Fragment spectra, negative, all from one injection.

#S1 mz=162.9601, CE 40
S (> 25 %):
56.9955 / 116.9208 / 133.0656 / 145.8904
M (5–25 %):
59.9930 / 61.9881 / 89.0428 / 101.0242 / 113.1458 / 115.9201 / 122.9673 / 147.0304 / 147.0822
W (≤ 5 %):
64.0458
No annotation. The spectrum may be mixed. Observed at 1346 s.

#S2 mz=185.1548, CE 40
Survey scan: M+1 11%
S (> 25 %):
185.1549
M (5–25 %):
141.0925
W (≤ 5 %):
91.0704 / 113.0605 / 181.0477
C11H21O2-; most likely C11H22O2 as [M-H]-. No structure assigned. (p = 0.78). Observed at 1350 s.
Peak formulas, by exact mass: 113.0605 C6H9O2- (loss of C5H12) | 141.0925 C8H13O2- (loss of C3H8) | 185.1549 precursor

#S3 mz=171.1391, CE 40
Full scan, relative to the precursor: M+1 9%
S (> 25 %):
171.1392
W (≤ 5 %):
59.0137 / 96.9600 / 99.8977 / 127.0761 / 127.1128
C10H19O2-; most likely C10H20O2 as [M-H]-. No structure assigned. (p = 0.99). Observed at 1348 s.
Peak formulas, by exact mass: 59.0137 C2H3O2- | 127.0761 C7H11O2- (loss of C3H8) | 127.1128 C8H15O- (loss of C2H4O) | 171.1392 precursor

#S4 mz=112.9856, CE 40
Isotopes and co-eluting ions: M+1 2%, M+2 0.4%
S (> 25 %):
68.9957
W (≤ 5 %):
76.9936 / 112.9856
[M-H]- of C2HF3O2, probably Trifluoroacetic acid, O=C(O)C(F)(F)F. This scan alone may not settle the call. (p = 0.72). Observed at 1350 s.
Peak formulas, by exact mass: 68.9957 CF3- (loss of CO2) | 112.9856 precursor
Ranked candidates for C2HF3O2 [M-H]-: Trifluoroacetic acid, O=C(O)C(F)(F)F (72%) | other (28%)

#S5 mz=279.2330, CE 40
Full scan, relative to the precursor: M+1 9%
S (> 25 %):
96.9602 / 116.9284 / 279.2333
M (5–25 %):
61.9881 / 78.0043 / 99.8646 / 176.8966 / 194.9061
Tentative composition C18H31O2-. Observed at 1346 s.

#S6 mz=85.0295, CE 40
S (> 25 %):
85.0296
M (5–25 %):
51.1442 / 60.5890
Ion formula C4H5O2-; adduct and structure open. Another ion of the same compound would help confirm this. Observed at 1347 s.

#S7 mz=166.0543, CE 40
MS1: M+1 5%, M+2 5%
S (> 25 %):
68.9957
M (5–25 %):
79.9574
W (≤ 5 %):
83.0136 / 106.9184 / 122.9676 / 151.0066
Tentative composition C5H12NO3S-. This scan alone may not settle the call. Some main peaks are unassigned, so the spectrum may be mixed. Observed at 1348 s.

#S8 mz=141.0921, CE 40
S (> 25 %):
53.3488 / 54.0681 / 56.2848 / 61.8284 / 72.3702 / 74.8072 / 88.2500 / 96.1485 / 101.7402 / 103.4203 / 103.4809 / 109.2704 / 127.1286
Ion formula C8H13O2-; adduct and structure open. May be an in-source fragment. Some main peaks are unassigned, so the spectrum may be mixed. The spectrum may be mixed. Observed at 1348 s.

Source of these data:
Instrument: Thermo Q Exactive HF-X Orbitrap
Preparation in this study: Serum extracted with 10 volumes ice-cold 80% methanol with 13C6-hippuric acid internal standard; HILIC (SeQuant ZIC-pHILIC) LC-MS on Q Exactive HF-X, full MS with polarity switching; pooled QC with data-dependent MS/MS.
Method: negative ion data-dependent MS/MS
Run type: pooled QC
This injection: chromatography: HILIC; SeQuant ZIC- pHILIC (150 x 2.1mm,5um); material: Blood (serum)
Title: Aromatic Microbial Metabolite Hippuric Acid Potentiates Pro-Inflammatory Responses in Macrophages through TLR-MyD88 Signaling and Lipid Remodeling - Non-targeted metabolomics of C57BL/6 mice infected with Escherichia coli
